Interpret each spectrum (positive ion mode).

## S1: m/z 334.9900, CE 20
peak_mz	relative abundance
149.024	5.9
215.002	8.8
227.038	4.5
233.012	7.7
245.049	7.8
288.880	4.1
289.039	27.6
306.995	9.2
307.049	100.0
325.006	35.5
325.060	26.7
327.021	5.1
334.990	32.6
Likely metal adduct ion. Estimated probability 0.55.

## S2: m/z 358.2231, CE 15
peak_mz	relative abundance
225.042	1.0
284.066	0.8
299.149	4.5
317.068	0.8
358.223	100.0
Ion formula C18H32NO6+; adduct and structure open. Likely class: Fatty Acyls. This scan alone may not settle the call. Estimated probability 0.98.
Peak formulas, by exact mass: 299.149 C15H23O6+ (loss of C3H9N) | 358.223 C18H32NO6+ precursor

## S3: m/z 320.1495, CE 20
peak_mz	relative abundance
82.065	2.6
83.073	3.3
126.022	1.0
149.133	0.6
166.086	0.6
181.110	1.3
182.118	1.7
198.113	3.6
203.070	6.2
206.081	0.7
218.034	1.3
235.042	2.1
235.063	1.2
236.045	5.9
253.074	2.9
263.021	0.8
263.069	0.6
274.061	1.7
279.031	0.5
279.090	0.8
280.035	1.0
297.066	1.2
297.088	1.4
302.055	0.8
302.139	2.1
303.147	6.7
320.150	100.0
Ion formula probably C17H22NO5+. Estimated probability 0.80.
Peak formulas, by exact mass: 82.065 C5H8N+ | 149.133 C11H17+ | 166.086 C9H12NO2+ | 181.110 C10H15NO2+• | 182.118 C10H16NO2+ | 198.113 C10H16NO3+ | 203.070 C12H11O3+ | 206.081 C11H12NO3+ | 302.139 C17H20NO4+ (loss of H2O) | 303.147 C17H21NO4+• | 320.150 C17H22NO5+ precursor

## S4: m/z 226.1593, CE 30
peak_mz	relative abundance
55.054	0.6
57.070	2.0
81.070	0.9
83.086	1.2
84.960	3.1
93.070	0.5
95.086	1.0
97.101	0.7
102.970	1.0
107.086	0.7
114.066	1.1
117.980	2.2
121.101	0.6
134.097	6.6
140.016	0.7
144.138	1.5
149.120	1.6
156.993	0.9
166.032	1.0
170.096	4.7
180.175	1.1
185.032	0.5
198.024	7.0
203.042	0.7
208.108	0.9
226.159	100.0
Ion formula C16H20N+; adduct and structure open.

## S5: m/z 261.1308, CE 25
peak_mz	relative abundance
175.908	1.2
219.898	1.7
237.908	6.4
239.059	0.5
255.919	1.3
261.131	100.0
Ion formula C10H22NaO6+; adduct and structure open. This ion alone may not settle the call.

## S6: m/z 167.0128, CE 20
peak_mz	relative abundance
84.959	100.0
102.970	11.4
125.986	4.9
Reads as calcium adduct ion (CaC5H7N2O2+). Estimated probability 0.89.

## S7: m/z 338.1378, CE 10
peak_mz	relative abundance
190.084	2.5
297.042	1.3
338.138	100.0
C18H21NNaO4+; most likely C18H21NO4 as [M+Na]+. No structure assigned. This ion alone may not settle the call. Estimated probability 0.73.
Peak formulas, by exact mass: 190.084 C9H13NNaO2+ | 338.138 C18H21NNaO4+ precursor

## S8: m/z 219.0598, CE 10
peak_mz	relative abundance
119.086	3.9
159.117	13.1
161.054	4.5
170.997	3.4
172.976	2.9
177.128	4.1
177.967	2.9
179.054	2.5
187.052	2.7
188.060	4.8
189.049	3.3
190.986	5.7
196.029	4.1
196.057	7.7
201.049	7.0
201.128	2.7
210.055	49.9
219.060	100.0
Mass differences fit H2O to 201.049. By mass alone: 119.086 C9H11+. Formula: undetermined. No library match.

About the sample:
Study organism: Homo sapiens
Data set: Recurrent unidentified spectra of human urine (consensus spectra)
